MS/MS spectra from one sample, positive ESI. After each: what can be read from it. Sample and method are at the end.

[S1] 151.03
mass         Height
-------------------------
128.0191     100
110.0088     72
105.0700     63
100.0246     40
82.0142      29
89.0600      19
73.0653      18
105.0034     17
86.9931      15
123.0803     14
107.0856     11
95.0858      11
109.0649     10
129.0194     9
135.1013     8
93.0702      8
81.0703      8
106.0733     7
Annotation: Small ions: 89.0600 C4H9O2+. Possible markers: 89.0600 (polyethylene glycol unit). RT = 29.0 min

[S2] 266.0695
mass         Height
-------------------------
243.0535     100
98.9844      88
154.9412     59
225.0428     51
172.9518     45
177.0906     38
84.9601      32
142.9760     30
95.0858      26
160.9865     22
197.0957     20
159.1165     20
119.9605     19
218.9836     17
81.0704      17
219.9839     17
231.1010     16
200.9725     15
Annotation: Small ions: 95.0858 C7H11+. RT = 29.0 min

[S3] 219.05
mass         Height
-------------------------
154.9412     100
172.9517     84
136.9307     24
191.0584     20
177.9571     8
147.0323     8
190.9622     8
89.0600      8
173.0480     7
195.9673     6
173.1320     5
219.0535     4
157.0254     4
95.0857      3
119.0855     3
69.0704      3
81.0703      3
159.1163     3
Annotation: Small ions: 89.0600 C4H9O2+. RT = 29.0 min

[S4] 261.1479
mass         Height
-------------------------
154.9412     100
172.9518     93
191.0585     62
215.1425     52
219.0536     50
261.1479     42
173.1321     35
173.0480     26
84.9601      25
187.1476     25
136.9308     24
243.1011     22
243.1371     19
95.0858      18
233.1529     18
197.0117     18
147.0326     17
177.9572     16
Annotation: Small ions: 173.1321 C13H17+, 95.0858 C7H11+. RT = 29.1 min

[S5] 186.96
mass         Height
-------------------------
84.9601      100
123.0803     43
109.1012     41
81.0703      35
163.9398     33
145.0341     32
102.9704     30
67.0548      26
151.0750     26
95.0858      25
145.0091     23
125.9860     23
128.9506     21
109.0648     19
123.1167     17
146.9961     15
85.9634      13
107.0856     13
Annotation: Not annotated. RT = 29.2 min

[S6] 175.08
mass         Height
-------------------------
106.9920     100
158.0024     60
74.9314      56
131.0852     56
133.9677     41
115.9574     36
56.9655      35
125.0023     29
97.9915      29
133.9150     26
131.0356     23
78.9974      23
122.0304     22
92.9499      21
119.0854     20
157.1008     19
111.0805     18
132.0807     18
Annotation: Small ions: 111.0805 C7H11O+. RT = 29.3 min

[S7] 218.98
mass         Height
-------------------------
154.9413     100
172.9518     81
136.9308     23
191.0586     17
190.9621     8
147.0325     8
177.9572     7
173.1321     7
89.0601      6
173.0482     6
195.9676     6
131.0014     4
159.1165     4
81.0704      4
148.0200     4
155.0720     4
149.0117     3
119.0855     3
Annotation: Unassigned. RT = 29.3 min

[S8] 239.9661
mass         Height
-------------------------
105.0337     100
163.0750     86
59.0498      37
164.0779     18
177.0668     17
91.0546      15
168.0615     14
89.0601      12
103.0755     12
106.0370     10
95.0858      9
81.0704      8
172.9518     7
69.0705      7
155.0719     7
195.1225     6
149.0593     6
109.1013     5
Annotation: Unknown. RT = 29.4 min

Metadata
Source: Aspergillus wentii
Instrument: Q Exactive
Study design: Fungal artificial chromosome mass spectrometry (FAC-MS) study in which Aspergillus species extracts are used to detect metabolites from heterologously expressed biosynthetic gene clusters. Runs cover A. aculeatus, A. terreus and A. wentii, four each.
Dataset: FAC-MS A terreus
Tags: FAC-MS
Repository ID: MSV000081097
